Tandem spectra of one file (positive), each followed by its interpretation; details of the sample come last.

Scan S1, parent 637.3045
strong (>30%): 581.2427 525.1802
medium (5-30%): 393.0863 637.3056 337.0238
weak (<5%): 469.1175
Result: Mass differences fit C4H8 to 581.2427. Ranked ion formulas (unconfirmed): C29H49O15+ (score 0.82, explains 92%). The first would be C29H48O15 as [M+H]+. Assuming C29H49O15+: peaks explained: 581.2427 C25H41O15+, 525.1802 C21H33O15+, 469.1175 C17H25O15+, 393.0863 C11H21O15+, 337.0238 C7H13O15+. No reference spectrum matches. Observed at 8.3 min.

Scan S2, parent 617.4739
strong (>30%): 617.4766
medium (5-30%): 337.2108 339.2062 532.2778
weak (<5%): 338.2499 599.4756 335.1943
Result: Ion formula probably C36H66NaO6+. This scan alone may not settle the call. Observed at 8.4 min.

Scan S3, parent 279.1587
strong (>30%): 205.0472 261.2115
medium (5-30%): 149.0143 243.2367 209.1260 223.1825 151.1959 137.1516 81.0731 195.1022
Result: Ion formula C16H23O4+; adduct and structure open. This scan alone may not settle the call. Some main peaks are unassigned, so the spectrum may be mixed. Observed at 8.4 min.

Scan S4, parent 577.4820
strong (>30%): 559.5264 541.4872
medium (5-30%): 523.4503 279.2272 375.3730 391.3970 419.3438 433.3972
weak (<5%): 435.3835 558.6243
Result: Ion formula C36H65O5+; adduct and structure open. This scan alone may not settle the call. Some main peaks are unassigned, so the spectrum may be mixed. Observed at 8.4 min.

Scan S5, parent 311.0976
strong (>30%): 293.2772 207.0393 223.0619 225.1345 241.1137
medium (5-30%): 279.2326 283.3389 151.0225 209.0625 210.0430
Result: Reads as siloxane background ion. This scan alone may not settle the call. Observed at 8.4 min.

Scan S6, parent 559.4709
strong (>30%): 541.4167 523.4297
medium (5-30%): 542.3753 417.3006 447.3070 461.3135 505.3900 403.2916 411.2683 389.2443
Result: Ion formula probably C36H63O4+. This scan alone may not settle the call. Some main peaks are unassigned, so the spectrum may be mixed. Observed at 8.5 min.

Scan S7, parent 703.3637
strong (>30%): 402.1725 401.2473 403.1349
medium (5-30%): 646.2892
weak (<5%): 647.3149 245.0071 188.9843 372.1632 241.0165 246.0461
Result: Ion formula probably C35H59O10P2+. What was isolated is the M+2 isotope of that ion. Observed at 8.6 min.

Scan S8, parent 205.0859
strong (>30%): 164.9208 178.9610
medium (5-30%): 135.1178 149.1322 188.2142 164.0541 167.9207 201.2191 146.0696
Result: Ion formula probably C12H13O3+. This scan alone may not settle the call. Observed at 8.7 min.

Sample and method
Source: Homo sapiens
Instrument: LTQ Velos ETD
Material: blood plasma
Method: LC-MS/MS lipidomics positive mode
Clinical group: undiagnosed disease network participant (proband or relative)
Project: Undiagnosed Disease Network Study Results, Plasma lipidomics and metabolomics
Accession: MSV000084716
